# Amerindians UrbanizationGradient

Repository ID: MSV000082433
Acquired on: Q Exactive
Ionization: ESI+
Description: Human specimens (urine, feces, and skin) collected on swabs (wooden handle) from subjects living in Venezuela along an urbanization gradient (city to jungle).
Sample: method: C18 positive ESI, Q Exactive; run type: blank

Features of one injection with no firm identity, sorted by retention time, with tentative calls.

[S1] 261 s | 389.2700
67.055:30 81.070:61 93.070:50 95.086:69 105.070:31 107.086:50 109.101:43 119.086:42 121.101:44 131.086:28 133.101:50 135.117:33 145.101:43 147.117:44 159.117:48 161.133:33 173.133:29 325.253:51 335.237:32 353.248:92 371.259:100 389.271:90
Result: The ion is C24H37O4+. Likely class: Steroids and steroid derivatives. This scan alone may not settle the call. (p = 0.97).
Peak assignments: 389.271 precursor | 371.259 C24H35O3+ loss of H2O | 353.248 C24H33O2+ loss of 2 H2O | 335.237 C24H31O+ loss of 3 H2O | 325.253 C23H33O+ loss of CH2O2 + H2O | 173.133 C13H17+ | 161.133 C12H17+ | 159.117 C12H15+ | 147.117 C11H15+ | 145.101 C11H13+ | 135.117 C10H15+ | 131.086 C10H11+ | 119.086 C9H11+ | 109.101 C8H13+ | 107.086 C8H11+ | 105.070 C8H9+ | 95.086 C7H11+ | 93.070 C7H9+ | 81.070 C6H9+ | 67.055 C5H7+

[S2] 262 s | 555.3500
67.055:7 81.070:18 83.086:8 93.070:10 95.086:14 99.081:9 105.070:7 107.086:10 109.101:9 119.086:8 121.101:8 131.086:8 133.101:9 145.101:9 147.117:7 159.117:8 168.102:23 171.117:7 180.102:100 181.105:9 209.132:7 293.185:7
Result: Ion formula probably C30H51O9+. This ion alone may not settle the call. Some main peaks are unassigned, so the spectrum may be mixed.

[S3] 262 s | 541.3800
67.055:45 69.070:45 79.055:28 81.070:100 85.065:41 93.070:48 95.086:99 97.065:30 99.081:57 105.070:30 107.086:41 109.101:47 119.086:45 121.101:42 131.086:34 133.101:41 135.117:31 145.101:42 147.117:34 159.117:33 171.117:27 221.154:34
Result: By mass alone: 171.117 C13H15+, 159.117 C12H15+, 147.117 C11H15+, 145.101 C11H13+, 135.117 C10H15+, 131.086 C10H11+, 119.086 C9H11+, 109.101 C8H13+, 107.086 C8H11+, 105.070 C8H9+, 95.086 C7H11+, 93.070 C7H9+, 81.070 C6H9+, 79.055 C6H7+, 69.070 C5H9+, 67.055 C5H7+. Ranked ion formulas (unconfirmed): C34H54O3P+ (100% of fragment height). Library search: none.

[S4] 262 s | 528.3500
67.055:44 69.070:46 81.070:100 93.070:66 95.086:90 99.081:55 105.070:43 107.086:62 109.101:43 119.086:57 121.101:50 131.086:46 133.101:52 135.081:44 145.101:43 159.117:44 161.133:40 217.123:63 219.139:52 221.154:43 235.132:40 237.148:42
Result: Likely formula C28H46O8 ([M+NH4]+, ion C28H50NO8+). (p = 0.89).
Peak assignments: 237.148 C14H21O3+ | 235.132 C14H19O3+ | 221.154 C14H21O2+ | 219.139 C14H19O2+ | 217.123 C14H17O2+ | 161.133 C12H17+ | 159.117 C12H15+ | 145.101 C11H13+ | 135.081 C9H11O+ | 131.086 C10H11+ | 119.086 C9H11+ | 109.101 C8H13+ | 107.086 C8H11+ | 105.070 C8H9+ | 99.081 C6H11O+ | 95.086 C7H11+ | 93.070 C7H9+ | 81.070 C6H9+ | 69.070 C5H9+ | 67.055 C5H7+

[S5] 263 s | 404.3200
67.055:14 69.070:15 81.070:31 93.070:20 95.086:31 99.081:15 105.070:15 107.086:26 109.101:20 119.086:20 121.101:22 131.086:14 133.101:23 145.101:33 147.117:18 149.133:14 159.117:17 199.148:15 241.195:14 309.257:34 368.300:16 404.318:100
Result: Neutral losses: 2 H2O to 368.300. By mass alone: 159.117 C12H15+, 149.133 C11H17+, 147.117 C11H15+, 145.101 C11H13+, 131.086 C10H11+, 119.086 C9H11+, 109.101 C8H13+, 107.086 C8H11+, 105.070 C8H9+, 95.086 C7H11+, 93.070 C7H9+, 81.070 C6H9+, 69.070 C5H9+, 67.055 C5H7+. Formula: undetermined. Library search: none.

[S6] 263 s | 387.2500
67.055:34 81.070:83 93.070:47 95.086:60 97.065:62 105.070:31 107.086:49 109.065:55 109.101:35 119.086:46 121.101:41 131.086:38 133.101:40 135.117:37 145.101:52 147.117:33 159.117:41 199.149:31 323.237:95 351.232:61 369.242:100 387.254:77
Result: The ion is C24H35O4+. This scan alone may not settle the call. (p = 0.91).
Peak assignments: 387.254 precursor | 369.242 C24H33O3+ loss of H2O | 351.232 C24H31O2+ loss of 2 H2O | 323.237 C23H31O+ loss of CH2O2 + H2O | 199.149 C15H19+ | 159.117 C12H15+ | 147.117 C11H15+ | 145.101 C11H13+ | 135.117 C10H15+ | 131.086 C10H11+ | 119.086 C9H11+ | 109.101 C8H13+ | 109.065 C7H9O+ | 107.086 C8H11+ | 105.070 C8H9+ | 97.065 C6H9O+ | 95.086 C7H11+ | 93.070 C7H9+ | 81.070 C6H9+ | 67.055 C5H7+

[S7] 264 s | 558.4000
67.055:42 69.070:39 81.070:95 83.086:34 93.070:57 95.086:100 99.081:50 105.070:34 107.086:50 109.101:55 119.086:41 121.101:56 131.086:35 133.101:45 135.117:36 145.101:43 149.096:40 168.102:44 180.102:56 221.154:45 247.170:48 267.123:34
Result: By mass alone: 145.101 C11H13+, 135.117 C10H15+, 131.086 C10H11+, 119.086 C9H11+, 109.101 C8H13+, 107.086 C8H11+, 105.070 C8H9+, 95.086 C7H11+, 93.070 C7H9+, 83.086 C6H11+, 81.070 C6H9+, 69.070 C5H9+, 67.055 C5H7+. Ranked ion formulas (unconfirmed): C30H56NO8+ (100% of fragment height). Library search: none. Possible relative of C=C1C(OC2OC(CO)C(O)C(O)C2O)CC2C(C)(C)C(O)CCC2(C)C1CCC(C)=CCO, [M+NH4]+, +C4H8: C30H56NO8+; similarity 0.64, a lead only.

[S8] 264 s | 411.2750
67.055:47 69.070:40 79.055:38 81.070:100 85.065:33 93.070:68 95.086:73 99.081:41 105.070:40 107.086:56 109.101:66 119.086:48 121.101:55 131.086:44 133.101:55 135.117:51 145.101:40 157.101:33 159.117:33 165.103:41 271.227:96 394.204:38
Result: Ion formula probably C23H39O6+. (p = 0.59).
Peak assignments: 271.227 C16H31O3+ | 159.117 C12H15+ | 157.101 C12H13+ | 145.101 C11H13+ | 135.117 C10H15+ | 131.086 C10H11+ | 119.086 C9H11+ | 109.101 C8H13+ | 107.086 C8H11+ | 105.070 C8H9+ | 99.081 C6H11O+ | 95.086 C7H11+ | 93.070 C7H9+ | 85.065 C5H9O+ | 81.070 C6H9+ | 79.055 C6H7+ | 69.070 C5H9+ | 67.055 C5H7+

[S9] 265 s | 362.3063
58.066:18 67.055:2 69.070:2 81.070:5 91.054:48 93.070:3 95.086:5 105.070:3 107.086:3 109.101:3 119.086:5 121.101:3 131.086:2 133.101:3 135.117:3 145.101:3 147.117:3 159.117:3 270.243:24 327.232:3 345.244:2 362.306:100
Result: [M]+ of C23H40NO2; probably C[N+](C)(CCCCCCCCCCCCCC(=O)O)Cc1ccccc1 or a near isomer. Likely class: Benzene and substituted derivatives. (p = 0.75).
Peak assignments: 362.306 precursor | 270.243 C16H32NO2+ loss of C7H8 | 159.117 C12H15+ | 147.117 C11H15+ | 145.101 C11H13+ | 135.117 C10H15+ | 131.086 C10H11+ | 119.086 C9H11+ | 109.101 C8H13+ | 107.086 C8H11+ | 105.070 C8H9+ | 95.086 C7H11+ | 93.070 C7H9+ | 91.054 C7H7+ | 81.070 C6H9+ | 69.070 C5H9+ | 67.055 C5H7+ | 58.066 C3H8N+
Structure candidates for C23H40NO2 [M]+, most likely first: C[N+](C)(CCCCCCCCCCCCCC(=O)O)Cc1ccccc1: 75% | other: 25%

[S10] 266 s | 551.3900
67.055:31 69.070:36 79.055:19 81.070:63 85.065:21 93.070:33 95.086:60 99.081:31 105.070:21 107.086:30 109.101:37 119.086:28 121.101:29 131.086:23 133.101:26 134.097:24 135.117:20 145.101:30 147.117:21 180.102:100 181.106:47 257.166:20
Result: By mass alone: 147.117 C11H15+, 145.101 C11H13+, 135.117 C10H15+, 134.097 C9H12N+, 131.086 C10H11+, 119.086 C9H11+, 109.101 C8H13+, 107.086 C8H11+, 105.070 C8H9+, 95.086 C7H11+, 93.070 C7H9+, 81.070 C6H9+, 79.055 C6H7+, 69.070 C5H9+, 67.055 C5H7+. Ranked ion formulas (unconfirmed): C27H55N2O9+ (94% of fragment height). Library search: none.

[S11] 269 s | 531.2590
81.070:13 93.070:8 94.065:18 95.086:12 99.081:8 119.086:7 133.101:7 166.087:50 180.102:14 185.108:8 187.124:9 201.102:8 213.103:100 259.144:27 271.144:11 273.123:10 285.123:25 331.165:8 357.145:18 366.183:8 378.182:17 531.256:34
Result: By mass alone: 119.086 C9H11+, 95.086 C7H11+, 94.065 C6H8N+, 93.070 C7H9+, 81.070 C6H9+. Formula: undetermined. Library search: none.

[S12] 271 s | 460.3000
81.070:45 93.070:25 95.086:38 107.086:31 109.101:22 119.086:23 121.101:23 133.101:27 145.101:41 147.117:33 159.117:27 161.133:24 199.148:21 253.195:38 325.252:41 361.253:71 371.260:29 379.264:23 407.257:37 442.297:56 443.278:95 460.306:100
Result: By mass alone: 161.133 C12H17+, 159.117 C12H15+, 147.117 C11H15+, 145.101 C11H13+, 119.086 C9H11+, 109.101 C8H13+, 107.086 C8H11+, 95.086 C7H11+, 93.070 C7H9+, 81.070 C6H9+. Formula: undetermined. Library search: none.

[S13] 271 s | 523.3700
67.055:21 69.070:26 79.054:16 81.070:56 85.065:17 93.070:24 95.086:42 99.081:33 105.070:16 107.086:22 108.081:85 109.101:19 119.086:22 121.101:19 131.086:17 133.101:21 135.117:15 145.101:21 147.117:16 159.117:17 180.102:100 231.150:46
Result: By mass alone: 159.117 C12H15+, 147.117 C11H15+, 145.101 C11H13+, 135.117 C10H15+, 131.086 C10H11+, 119.086 C9H11+, 109.101 C8H13+, 108.081 C7H10N+, 107.086 C8H11+, 105.070 C8H9+, 95.086 C7H11+, 93.070 C7H9+, 81.070 C6H9+, 79.054 C6H7+, 69.070 C5H9+, 67.055 C5H7+. Formula: undetermined. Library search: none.

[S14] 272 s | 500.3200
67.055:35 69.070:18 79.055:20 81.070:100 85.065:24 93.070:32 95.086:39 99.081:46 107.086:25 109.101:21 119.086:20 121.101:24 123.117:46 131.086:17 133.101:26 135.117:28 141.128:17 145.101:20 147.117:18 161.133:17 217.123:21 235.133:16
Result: Ion formula probably C26H46NO8+. (p = 0.87).
Peak assignments: 235.133 C14H19O3+ | 217.123 C14H17O2+ | 161.133 C12H17+ | 147.117 C11H15+ | 145.101 C11H13+ | 141.128 C9H17O+ | 135.117 C10H15+ | 131.086 C10H11+ | 123.117 C9H15+ | 119.086 C9H11+ | 109.101 C8H13+ | 107.086 C8H11+ | 99.081 C6H11O+ | 95.086 C7H11+ | 93.070 C7H9+ | 85.065 C5H9O+ | 81.070 C6H9+ | 79.055 C6H7+ | 69.070 C5H9+ | 67.055 C5H7+

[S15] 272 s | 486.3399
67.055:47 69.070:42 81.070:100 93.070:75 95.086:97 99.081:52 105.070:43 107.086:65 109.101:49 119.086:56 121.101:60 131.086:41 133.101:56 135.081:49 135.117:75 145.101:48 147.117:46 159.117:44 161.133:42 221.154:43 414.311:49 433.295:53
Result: Ion formula probably C26H48NO7+. (p = 0.77).
Peak assignments: 433.295 C26H41O5+ loss of 2 H2O + NH3 | 221.154 C14H21O2+ | 161.133 C12H17+ | 159.117 C12H15+ | 147.117 C11H15+ | 145.101 C11H13+ | 135.117 C10H15+ | 135.081 C9H11O+ | 131.086 C10H11+ | 119.086 C9H11+ | 109.101 C8H13+ | 107.086 C8H11+ | 105.070 C8H9+ | 99.081 C6H11O+ | 95.086 C7H11+ | 93.070 C7H9+ | 81.070 C6H9+ | 69.070 C5H9+ | 67.055 C5H7+

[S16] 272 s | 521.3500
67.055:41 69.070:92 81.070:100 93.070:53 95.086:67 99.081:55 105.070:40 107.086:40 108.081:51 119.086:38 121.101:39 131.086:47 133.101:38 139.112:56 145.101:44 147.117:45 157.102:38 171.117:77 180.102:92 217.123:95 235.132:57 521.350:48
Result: Ion formula probably C30H49O7+. This ion alone may not settle the call. (p = 0.68).
Peak assignments: 521.350 precursor | 235.132 C14H19O3+ | 217.123 C14H17O2+ | 171.117 C13H15+ | 157.102 C12H13+ | 147.117 C11H15+ | 145.101 C11H13+ | 139.112 C9H15O+ | 131.086 C10H11+ | 119.086 C9H11+ | 107.086 C8H11+ | 105.070 C8H9+ | 99.081 C6H11O+ | 95.086 C7H11+ | 93.070 C7H9+ | 81.070 C6H9+ | 69.070 C5H9+ | 67.055 C5H7+

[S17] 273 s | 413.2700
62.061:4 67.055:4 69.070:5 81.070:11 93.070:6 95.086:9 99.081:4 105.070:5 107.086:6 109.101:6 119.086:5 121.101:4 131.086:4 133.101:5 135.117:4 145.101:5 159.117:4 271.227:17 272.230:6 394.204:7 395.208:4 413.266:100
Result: By mass alone: 159.117 C12H15+, 145.101 C11H13+, 135.117 C10H15+, 131.086 C10H11+, 119.086 C9H11+, 109.101 C8H13+, 107.086 C8H11+, 105.070 C8H9+, 95.086 C7H11+, 93.070 C7H9+, 81.070 C6H9+, 69.070 C5H9+, 67.055 C5H7+, 62.061 C2H8NO+. Formula: undetermined. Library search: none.

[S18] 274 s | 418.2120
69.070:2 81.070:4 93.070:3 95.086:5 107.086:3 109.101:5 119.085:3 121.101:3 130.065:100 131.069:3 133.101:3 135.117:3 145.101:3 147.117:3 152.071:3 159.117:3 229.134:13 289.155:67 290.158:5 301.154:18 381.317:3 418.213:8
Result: Likely formula C25H27N3O3 ([M+H]+, ion C25H28N3O3+). (p = 0.85).
Peak assignments: 418.213 precursor | 301.154 C17H21N2O3+ | 289.155 C16H21N2O3+ | 229.134 C14H17N2O+ | 130.065 C9H8N+ | 109.101 C8H13+ | 95.086 C7H11+ | 81.070 C6H9+

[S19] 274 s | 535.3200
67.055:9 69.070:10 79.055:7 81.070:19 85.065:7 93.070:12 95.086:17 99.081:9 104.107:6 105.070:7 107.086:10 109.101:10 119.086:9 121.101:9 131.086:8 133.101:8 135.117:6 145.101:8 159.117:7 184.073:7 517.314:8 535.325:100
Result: By mass alone: 159.117 C12H15+, 145.101 C11H13+, 135.117 C10H15+, 131.086 C10H11+, 119.086 C9H11+, 109.101 C8H13+, 107.086 C8H11+, 105.070 C8H9+, 104.107 C5H14NO+, 95.086 C7H11+, 93.070 C7H9+, 81.070 C6H9+, 79.055 C6H7+, 69.070 C5H9+, 67.055 C5H7+. Formula: undetermined. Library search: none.

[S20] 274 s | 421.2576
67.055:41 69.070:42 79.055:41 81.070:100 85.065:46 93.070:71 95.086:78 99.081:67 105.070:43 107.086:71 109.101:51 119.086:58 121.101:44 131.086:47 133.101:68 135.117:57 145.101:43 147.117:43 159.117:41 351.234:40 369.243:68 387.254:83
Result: Ion formula probably C24H37O6+. (p = 0.61).
Peak assignments: 159.117 C12H15+ | 147.117 C11H15+ | 145.101 C11H13+ | 135.117 C10H15+ | 131.086 C10H11+ | 119.086 C9H11+ | 109.101 C8H13+ | 107.086 C8H11+ | 105.070 C8H9+ | 99.081 C6H11O+ | 95.086 C7H11+ | 93.070 C7H9+ | 85.065 C5H9O+ | 81.070 C6H9+ | 79.055 C6H7+ | 69.070 C5H9+ | 67.055 C5H7+

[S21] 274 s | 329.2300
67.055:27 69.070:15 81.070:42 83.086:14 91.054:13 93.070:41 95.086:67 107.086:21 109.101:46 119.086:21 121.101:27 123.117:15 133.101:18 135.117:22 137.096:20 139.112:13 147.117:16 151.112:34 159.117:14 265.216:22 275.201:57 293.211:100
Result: Likely formula C18H32O5 ([M+H]+, ion C18H33O5+). (p = 0.70).
Peak assignments: 293.211 C18H29O3+ loss of 2 H2O | 275.201 C18H27O2+ loss of 3 H2O | 265.216 C17H29O2+ loss of CH2O2 + H2O | 159.117 C12H15+ | 151.112 C10H15O+ | 147.117 C11H15+ | 139.112 C9H15O+ | 137.096 C9H13O+ | 135.117 C10H15+ | 123.117 C9H15+ | 119.086 C9H11+ | 109.101 C8H13+ | 107.086 C8H11+ | 95.086 C7H11+ | 93.070 C7H9+ | 91.054 C7H7+ | 83.086 C6H11+ | 81.070 C6H9+ | 69.070 C5H9+ | 67.055 C5H7+

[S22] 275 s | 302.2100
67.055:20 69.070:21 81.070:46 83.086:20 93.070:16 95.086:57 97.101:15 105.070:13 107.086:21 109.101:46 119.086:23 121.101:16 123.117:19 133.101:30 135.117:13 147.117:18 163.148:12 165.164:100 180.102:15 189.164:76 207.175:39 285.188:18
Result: By mass alone: 165.164 C12H21+, 163.148 C12H19+, 147.117 C11H15+, 135.117 C10H15+, 123.117 C9H15+, 119.086 C9H11+, 109.101 C8H13+, 107.086 C8H11+, 105.070 C8H9+, 97.101 C7H13+, 95.086 C7H11+, 93.070 C7H9+, 83.086 C6H11+, 81.070 C6H9+, 69.070 C5H9+, 67.055 C5H7+. Ranked ion formulas (unconfirmed): C19H28NO2+ (96% of fragment height). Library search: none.
